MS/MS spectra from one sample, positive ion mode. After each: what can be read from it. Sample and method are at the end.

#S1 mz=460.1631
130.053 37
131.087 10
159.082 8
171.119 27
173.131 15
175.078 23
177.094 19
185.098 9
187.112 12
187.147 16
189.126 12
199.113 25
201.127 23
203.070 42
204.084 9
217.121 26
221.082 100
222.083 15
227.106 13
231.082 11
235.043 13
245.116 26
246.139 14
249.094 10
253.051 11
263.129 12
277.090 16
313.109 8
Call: Fragments with one fitting formula: 171.119 C13H15+, 131.087 C10H11+. No confident formula. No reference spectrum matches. Elutes at 3.0 min.

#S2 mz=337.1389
126.096 17
141.077 3
141.098 4
145.034 6
161.039 4
166.053 54 C11H6N2+•
167.057 6
173.138 4
176.064 4
178.055 18
179.063 3
187.110 5 C8H15N2O3+
193.089 5
204.100 4
221.094 4 C11H13N2O3+
231.114 54 C13H15N2O2+
232.104 10
249.125 100 C13H17N2O3+
250.128 14
263.102 4
263.148 4
273.117 10
290.054 4
291.133 34
292.143 6
295.126 10
316.193 4
331.093 4
Call: Likely formula C16H20N2O6 ([M+H]+, ion C16H21N2O6+). Likely class: Carboxylic acids and derivatives. Estimated probability 0.83. Elutes at 2.5 min.

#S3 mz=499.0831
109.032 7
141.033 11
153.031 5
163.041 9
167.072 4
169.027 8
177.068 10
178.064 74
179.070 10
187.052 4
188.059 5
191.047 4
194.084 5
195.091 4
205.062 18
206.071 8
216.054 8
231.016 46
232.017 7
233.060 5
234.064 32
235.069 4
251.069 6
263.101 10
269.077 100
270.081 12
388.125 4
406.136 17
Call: Probably not a sample metabolite as such: calcium adduct ion, CaC16H24N2O12Na+. Estimated probability 0.50. Elutes at 3.0 min.

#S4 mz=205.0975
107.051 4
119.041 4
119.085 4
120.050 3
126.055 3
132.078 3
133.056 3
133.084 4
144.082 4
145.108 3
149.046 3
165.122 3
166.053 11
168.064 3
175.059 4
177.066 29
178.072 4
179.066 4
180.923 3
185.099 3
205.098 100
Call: Ion formula probably C11H13N2O2+. The call may need more than this one scan. Elutes at 1.1 min.

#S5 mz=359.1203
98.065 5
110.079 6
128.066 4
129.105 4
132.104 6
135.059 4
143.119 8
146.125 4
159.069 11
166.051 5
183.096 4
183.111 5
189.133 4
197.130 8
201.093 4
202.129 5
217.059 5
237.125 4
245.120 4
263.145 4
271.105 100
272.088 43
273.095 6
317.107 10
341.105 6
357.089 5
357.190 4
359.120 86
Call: The ion is C16H20N2NaO6+. This ion alone may not settle the call. Elutes at 2.6 min.

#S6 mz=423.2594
98.064 6
115.016 8 C3H3N2O3+
116.074 11
150.056 8 C8H8NO2+
151.125 5
152.112 6
177.024 6
177.127 5
181.111 6
183.151 15 C10H19N2O+
184.151 7
187.107 6
192.072 6
196.111 6
210.146 6 C7H20N3O4+
211.148 33 C16H19+
212.152 8
213.124 100 C10H17N2O3+
215.133 9
239.025 7
245.060 5
251.132 7
264.124 6 C14H18NO4+
275.140 6 C15H19N2O3+
310.178 30 C15H24N3O4+
327.048 7
391.887 6
413.168 6
Call: Likely formula C21H34N4O5 ([M+H]+, ion C21H35N4O5+). Estimated probability 0.80. Elutes at 2.2 min.
Structure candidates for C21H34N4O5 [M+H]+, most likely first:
0.05 CCC(C)C(N)C(=O)N1CCCC1C(=O)N1CCCC1C(=O)N1CCCC1C(=O)O (in silico)
0.05 CC(C)CC(N)C(=O)N1CCCC1C(=O)N1CCCC1C(=O)N1CCCC1C(=O)O (in silico)
0.03 CCC(C)C(NC(=O)C1CCCN1)C(=O)N1CCCC1C(=O)N1CCCC1C(=O)O (in silico)
0.87 other

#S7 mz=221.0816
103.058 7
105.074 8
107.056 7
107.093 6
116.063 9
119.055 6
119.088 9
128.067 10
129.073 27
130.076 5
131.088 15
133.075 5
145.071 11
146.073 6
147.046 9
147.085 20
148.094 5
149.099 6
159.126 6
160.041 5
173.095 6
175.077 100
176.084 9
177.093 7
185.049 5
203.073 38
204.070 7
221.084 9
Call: Ion formula probably C12H13O4+. Elutes at 3.2 min.

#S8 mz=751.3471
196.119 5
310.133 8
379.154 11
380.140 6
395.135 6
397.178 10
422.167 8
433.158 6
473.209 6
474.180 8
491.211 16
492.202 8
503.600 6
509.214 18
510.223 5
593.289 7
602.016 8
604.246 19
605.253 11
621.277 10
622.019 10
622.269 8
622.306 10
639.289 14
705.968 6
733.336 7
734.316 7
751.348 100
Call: Neutral losses: C5H7NO3 to 622.306. No confident formula. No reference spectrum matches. Elutes at 2.2 min.

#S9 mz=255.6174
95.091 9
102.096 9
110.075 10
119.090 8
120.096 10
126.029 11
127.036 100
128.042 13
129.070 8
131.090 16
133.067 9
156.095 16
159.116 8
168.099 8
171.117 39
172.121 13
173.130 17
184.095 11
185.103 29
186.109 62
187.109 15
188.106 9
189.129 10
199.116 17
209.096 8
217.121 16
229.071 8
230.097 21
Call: No confident formula. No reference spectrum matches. Elutes at 2.8 min.

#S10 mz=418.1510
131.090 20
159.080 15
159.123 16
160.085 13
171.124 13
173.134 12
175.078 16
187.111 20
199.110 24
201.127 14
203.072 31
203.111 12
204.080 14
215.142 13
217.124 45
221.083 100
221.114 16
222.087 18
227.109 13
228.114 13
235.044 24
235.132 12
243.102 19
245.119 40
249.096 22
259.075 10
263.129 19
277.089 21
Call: Fragments with one fitting formula: 173.134 C13H17+. No confident formula. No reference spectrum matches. Elutes at 2.3 min.

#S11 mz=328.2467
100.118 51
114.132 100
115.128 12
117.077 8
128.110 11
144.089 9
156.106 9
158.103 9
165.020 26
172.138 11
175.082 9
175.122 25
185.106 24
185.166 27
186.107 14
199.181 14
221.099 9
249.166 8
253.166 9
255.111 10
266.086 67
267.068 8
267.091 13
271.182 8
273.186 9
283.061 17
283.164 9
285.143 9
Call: No confident formula. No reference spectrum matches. Elutes at 3.3 min.

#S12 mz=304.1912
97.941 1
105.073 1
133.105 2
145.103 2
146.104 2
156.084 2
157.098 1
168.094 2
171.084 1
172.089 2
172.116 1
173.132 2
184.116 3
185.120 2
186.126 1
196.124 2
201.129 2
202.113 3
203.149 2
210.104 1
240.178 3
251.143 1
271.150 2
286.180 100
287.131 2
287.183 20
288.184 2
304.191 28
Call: Ion formula probably C18H26NO3+. A better scan would help confirm this. Elutes at 3.2 min.

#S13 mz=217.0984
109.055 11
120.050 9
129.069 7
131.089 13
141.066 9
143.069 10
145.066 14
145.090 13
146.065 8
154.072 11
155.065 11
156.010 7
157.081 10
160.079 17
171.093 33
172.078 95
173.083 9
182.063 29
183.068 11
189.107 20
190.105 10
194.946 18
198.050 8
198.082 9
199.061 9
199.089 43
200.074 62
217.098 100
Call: Neutral losses: NH3 to 200.074, H2O to 199.089, H2O + NH3 to 182.063, CH3NO to 172.078. No confident formula. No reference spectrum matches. Elutes at 2.6 min.

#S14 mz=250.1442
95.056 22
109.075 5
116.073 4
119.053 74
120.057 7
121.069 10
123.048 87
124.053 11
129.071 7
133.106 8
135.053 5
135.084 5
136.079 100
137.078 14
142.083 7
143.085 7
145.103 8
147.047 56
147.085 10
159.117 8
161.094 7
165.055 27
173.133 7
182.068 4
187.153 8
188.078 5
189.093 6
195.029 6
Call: The ion is C14H20NO3+. Much of the strong signal is not assigned to this ion. Elutes at 3.4 min.

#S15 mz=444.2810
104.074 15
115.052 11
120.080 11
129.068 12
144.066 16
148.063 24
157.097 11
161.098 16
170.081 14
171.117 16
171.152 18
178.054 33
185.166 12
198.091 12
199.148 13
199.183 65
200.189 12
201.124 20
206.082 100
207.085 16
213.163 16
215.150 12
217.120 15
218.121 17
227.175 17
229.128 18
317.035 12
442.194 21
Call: Fragments with one fitting formula: 171.117 C13H15+, 144.066 C6H10NO3+. No confident formula. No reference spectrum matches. Elutes at 2.6 min.

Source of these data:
Organisms in the study include: Trachymyrmex septentrionalis, Trichoderma sp. JKS1884
MS platform: maXis
Material: fungus garden
Treatment: Trichoderma sp. JKS1884
Extract: dichloromethane:methanol 2:1
Time: day 4
Dataset: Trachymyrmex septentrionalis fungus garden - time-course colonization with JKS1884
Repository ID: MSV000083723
